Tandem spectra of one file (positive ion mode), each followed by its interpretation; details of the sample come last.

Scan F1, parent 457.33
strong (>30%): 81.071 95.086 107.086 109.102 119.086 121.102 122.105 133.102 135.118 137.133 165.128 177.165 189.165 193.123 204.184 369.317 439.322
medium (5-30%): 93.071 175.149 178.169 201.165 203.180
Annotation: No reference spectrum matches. No confident formula. Low-mass fragments fit 165.128 C11H17O+, 137.133 C10H17+, 133.102 C10H13+, 119.086 C9H11+, 109.102 C8H13+, 107.086 C8H11+, 81.071 C6H9+. Eluted at 7.4 min.

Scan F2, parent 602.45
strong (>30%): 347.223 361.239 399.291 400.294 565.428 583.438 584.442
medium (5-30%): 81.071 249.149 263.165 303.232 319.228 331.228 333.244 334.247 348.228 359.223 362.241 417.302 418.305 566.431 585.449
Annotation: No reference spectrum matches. No confident formula. Eluted at 7.4 min.

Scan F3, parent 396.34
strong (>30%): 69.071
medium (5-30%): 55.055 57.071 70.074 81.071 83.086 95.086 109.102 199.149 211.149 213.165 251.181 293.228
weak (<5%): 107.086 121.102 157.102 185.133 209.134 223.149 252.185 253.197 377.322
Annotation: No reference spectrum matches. No confident formula. Low-mass fragments fit 109.102 C8H13+, 95.086 C7H11+. Eluted at 7.4 min.

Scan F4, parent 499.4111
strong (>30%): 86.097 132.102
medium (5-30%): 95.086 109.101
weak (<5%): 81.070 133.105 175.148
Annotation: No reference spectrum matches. No confident formula. Low-mass fragments fit 132.102 C6H14NO2+, 109.101 C8H13+, 95.086 C7H11+, 86.097 C5H12N+. Eluted at 7.1 min.

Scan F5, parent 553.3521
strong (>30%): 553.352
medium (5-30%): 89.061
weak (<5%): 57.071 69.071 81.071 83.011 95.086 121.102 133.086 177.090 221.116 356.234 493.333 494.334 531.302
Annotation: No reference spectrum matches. No confident formula. Low-mass fragments fit 133.086 C6H13O3+, 89.061 C4H9O2+, 81.071 C6H9+. Eluted at 7.0 min.

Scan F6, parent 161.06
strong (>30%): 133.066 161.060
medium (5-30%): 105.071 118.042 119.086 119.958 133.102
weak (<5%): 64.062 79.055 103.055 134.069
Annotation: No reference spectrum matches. No confident formula. Low-mass fragments fit 105.071 C8H9+. Eluted at 7.1 min.

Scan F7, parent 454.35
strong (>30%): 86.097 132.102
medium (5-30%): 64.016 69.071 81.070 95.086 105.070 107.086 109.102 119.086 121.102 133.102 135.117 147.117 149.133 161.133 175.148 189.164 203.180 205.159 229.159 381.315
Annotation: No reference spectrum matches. No confident formula. Low-mass fragments fit 161.133 C12H17+, 149.133 C11H17+, 147.117 C11H15+, 133.102 C10H13+, 132.102 C6H14NO2+, 119.086 C9H11+, 109.102 C8H13+, 107.086 C8H11+, 105.070 C8H9+, 95.086 C7H11+, 86.097 C5H12N+, 81.070 C6H9+, 69.071 C5H9+. Eluted at 7.1 min.

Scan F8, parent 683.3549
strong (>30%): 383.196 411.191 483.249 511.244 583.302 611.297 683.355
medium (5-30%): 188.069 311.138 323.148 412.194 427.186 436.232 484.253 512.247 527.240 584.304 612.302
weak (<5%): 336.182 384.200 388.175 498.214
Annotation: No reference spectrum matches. No confident formula. Eluted at 7.0 min.

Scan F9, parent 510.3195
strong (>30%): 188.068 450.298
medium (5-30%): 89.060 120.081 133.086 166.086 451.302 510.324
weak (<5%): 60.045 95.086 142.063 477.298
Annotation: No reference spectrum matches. No confident formula. Low-mass fragments fit 120.081 C8H10N+, 89.060 C4H9O2+. Eluted at 7.1 min.

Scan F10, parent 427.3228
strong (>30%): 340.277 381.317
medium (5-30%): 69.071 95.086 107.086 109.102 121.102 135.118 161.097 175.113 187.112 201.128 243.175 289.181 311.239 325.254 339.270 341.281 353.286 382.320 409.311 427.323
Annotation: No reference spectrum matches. No confident formula. Low-mass fragments fit 109.102 C8H13+, 95.086 C7H11+. Eluted at 7.3 min.

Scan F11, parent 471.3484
strong (>30%): 383.332 425.343 453.337
medium (5-30%): 64.063 95.086 121.102 123.117 135.117 137.133 259.206 339.270 366.292 367.300 384.336 407.331 426.346 435.326 454.341
weak (<5%): 81.071 109.102 133.102 365.322
Annotation: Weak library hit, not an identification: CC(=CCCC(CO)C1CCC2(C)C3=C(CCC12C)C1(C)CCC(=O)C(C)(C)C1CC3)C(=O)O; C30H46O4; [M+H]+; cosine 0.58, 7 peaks. No confident formula. Low-mass fragments fit 137.133 C10H17+, 123.117 C9H15+, 95.086 C7H11+. Eluted at 7.2 min.

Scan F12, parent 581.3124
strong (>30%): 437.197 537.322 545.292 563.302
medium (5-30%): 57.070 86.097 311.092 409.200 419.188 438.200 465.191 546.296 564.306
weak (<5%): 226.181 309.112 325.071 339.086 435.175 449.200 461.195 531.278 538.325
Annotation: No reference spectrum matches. No confident formula. Low-mass fragments fit 86.097 C5H12N+, 57.070 C4H9+. Eluted at 7.1 min.

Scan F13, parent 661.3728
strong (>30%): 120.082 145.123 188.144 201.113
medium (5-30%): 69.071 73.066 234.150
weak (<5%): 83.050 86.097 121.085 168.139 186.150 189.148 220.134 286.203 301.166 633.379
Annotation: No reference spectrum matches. No confident formula. Low-mass fragments fit 145.123 C8H17O2+, 120.082 C8H10N+. Eluted at 7.0 min.

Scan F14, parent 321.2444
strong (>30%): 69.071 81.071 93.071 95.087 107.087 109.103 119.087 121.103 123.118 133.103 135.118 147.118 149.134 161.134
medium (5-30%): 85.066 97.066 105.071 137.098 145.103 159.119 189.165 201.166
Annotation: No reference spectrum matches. No confident formula. Eluted at 7.5 min.

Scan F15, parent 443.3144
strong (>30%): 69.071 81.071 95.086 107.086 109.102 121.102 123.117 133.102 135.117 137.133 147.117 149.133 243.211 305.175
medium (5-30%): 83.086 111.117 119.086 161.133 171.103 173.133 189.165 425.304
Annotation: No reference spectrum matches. No confident formula. Low-mass fragments fit 173.133 C13H17+, 171.103 C9H15O3+, 161.133 C12H17+, 149.133 C11H17+, 147.117 C11H15+, 137.133 C10H17+, 133.102 C10H13+, 123.117 C9H15+, 119.086 C9H11+, 111.117 C8H15+, 109.102 C8H13+, 107.086 C8H11+, 95.086 C7H11+, 81.071 C6H9+. Eluted at 7.1 min.

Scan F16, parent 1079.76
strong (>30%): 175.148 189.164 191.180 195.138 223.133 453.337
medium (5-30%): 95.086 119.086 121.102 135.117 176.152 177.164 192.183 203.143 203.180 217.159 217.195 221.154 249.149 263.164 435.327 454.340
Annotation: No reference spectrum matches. No confident formula. Low-mass fragments fit 119.086 C9H11+, 95.086 C7H11+. Eluted at 7.0 min.

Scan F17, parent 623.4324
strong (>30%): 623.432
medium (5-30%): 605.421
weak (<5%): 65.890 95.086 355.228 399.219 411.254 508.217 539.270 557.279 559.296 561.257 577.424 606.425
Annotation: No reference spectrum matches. No confident formula. Eluted at 7.5 min.

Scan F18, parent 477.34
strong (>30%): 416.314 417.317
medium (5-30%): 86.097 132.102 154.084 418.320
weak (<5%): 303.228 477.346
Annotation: Tentative composition C26H47NNaO5+. What was isolated is the M+1 isotope of that ion. Eluted at 7.1 min.

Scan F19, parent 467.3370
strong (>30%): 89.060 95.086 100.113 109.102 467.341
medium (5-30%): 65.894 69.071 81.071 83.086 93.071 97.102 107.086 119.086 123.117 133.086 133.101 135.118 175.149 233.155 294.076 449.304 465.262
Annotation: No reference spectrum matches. No confident formula. Low-mass fragments fit 133.101 C10H13+, 133.086 C6H13O3+, 123.117 C9H15+, 119.086 C9H11+, 109.102 C8H13+, 107.086 C8H11+, 100.113 C6H14N+, 93.071 C7H9+, 89.060 C4H9O2+, 83.086 C6H11+. Eluted at 7.0 min.

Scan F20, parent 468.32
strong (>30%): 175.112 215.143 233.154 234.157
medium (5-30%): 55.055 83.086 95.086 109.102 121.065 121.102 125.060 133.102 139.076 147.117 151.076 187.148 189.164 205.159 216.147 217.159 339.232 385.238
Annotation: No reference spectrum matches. No confident formula. Low-mass fragments fit 147.117 C11H15+, 133.102 C10H13+, 125.060 C7H9O2+, 121.065 C8H9O+, 109.102 C8H13+, 95.086 C7H11+, 83.086 C6H11+. Eluted at 7.5 min.

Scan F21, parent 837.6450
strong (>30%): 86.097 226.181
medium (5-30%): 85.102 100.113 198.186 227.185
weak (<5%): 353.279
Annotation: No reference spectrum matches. No confident formula. Low-mass fragments fit 100.113 C6H14N+, 86.097 C5H12N+, 85.102 C6H13+. Eluted at 7.2 min.

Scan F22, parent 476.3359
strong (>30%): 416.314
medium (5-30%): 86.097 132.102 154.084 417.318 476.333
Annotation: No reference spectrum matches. No confident formula. Low-mass fragments fit 132.102 C6H14NO2+, 86.097 C5H12N+. Eluted at 7.1 min.

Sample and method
Source: Euphorbiaceae
Mass spectrometer: Q-Exactive Plus
Preparation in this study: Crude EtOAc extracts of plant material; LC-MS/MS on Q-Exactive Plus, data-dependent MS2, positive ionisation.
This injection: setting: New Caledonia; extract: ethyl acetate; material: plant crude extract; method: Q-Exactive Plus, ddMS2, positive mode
Title: New Caledonian Euphorbiaceae part2
